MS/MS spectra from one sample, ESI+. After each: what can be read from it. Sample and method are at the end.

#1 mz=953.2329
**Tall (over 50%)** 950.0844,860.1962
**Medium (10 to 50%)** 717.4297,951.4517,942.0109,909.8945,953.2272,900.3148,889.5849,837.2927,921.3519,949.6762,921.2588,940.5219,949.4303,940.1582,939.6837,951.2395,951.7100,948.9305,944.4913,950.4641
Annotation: Reads as multiply charged ion. This ion alone may not settle the call. The spectrum may be mixed. RT = 467 s Collision energy 15.

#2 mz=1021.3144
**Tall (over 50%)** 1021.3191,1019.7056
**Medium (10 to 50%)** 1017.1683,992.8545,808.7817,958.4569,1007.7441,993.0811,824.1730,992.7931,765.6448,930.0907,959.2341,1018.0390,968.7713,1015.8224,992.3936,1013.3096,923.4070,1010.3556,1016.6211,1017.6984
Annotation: Reads as multiply charged ion. This ion alone may not settle the call. The spectrum may be mixed. RT = 466 s Collision energy 15.

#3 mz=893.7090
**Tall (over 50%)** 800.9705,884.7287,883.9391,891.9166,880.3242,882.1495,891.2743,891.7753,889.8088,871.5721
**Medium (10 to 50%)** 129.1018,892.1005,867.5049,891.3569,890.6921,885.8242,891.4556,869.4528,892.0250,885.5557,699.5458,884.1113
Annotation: Reads as multiply charged ion. This ion alone may not settle the call. The spectrum may be mixed. RT = 465 s Collision energy 15.

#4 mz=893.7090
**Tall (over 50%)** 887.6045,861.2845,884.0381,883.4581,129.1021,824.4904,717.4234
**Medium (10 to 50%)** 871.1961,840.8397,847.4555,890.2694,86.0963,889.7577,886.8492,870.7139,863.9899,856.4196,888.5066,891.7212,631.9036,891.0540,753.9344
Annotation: Reads as multiply charged ion. This ion alone may not settle the call. The spectrum may be mixed. RT = 464 s Collision energy 15.

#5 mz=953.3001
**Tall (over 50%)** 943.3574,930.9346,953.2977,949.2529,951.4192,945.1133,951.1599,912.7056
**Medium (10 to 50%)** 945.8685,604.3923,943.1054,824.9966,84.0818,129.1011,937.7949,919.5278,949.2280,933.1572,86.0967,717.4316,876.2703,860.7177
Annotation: Reads as multiply charged ion. This ion alone may not settle the call. The spectrum may be mixed. RT = 465 s Collision energy 15.

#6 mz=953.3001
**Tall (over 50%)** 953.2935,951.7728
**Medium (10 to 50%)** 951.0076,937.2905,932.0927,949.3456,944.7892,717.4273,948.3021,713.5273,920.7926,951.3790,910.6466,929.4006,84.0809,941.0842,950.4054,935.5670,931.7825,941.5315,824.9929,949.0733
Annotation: Reads as multiply charged ion. This ion alone may not settle the call. The spectrum may be mixed. RT = 466 s Collision energy 15.

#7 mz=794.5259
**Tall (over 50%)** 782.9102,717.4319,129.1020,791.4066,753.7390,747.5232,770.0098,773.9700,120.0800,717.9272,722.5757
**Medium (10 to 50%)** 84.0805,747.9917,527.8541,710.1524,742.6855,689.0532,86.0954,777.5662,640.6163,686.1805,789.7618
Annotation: Reads as multiply charged ion. This ion alone may not settle the call. The spectrum may be mixed. RT = 465 s Collision energy 15.

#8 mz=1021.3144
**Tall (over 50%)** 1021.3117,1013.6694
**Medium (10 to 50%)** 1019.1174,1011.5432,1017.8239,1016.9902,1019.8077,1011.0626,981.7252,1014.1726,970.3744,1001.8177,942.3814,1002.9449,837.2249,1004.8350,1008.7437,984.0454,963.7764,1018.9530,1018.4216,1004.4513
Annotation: Reads as multiply charged ion. This ion alone may not settle the call. The spectrum may be mixed. RT = 465 s Collision energy 15.

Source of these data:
Acquired on: Waters SYNAPT G2-S
